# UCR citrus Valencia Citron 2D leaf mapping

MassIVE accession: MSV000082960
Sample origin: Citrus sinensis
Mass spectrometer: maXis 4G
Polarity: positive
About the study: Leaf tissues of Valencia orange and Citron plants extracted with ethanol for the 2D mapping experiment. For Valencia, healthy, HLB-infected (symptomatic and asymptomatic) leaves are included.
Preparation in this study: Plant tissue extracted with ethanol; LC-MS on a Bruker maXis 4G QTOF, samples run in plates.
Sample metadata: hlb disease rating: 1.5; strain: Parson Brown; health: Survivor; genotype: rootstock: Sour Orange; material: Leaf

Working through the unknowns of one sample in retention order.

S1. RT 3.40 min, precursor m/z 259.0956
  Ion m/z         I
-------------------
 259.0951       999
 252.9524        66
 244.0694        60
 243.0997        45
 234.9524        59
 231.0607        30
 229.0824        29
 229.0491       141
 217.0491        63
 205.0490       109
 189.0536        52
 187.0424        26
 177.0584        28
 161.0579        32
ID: Ion formula probably C15H15O4+.

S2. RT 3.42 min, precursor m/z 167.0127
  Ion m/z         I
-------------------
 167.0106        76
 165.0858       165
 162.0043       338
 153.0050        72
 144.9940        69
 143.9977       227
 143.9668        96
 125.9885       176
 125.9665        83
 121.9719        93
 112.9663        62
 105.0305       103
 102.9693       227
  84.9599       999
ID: Reads as inorganic or metal-containing ion. Confidence 0.80.

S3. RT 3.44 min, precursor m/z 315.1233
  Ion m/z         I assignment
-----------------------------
 313.1529        82
 305.1104        82
 297.8985       141
 290.0898        82
 281.0733        82
 278.9633        71
 273.0600        93
 263.0840       187
 243.0736        79
 224.0828        79
 214.0597        74
 199.1109        93 C14H15O+
 177.0596        74
 149.0589       999 C9H9O2+
ID: Ion formula probably C18H19O5+. Confidence 0.59.

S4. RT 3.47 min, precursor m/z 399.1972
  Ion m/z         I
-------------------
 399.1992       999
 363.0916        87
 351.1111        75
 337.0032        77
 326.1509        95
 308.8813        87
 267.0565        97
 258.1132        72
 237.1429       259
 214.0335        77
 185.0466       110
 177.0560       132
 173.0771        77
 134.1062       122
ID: Ion formula probably C18H32NaO8+. This scan alone may not settle the call.

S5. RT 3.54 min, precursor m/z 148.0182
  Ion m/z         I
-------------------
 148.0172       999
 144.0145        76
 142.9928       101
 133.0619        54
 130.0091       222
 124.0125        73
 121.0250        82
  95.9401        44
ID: Ion formula probably C11H2N+. Possibly formed in the source.

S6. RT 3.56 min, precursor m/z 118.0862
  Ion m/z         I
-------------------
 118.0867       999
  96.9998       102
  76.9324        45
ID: Composition C5H12NO2+; not identified further. This scan alone may not settle the call.

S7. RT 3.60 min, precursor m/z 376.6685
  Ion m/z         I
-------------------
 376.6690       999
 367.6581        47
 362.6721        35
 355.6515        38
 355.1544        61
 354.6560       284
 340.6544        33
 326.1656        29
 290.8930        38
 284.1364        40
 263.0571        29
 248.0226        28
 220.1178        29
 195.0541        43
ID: Reads as inorganic or metal-containing ion. This scan alone may not settle the call. Confidence 0.76.

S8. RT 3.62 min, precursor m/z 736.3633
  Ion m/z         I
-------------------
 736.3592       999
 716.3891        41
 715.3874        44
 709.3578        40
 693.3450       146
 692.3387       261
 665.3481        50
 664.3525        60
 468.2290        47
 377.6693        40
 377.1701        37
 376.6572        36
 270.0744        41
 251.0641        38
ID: Ion formula probably C35H51N7NaO9+.
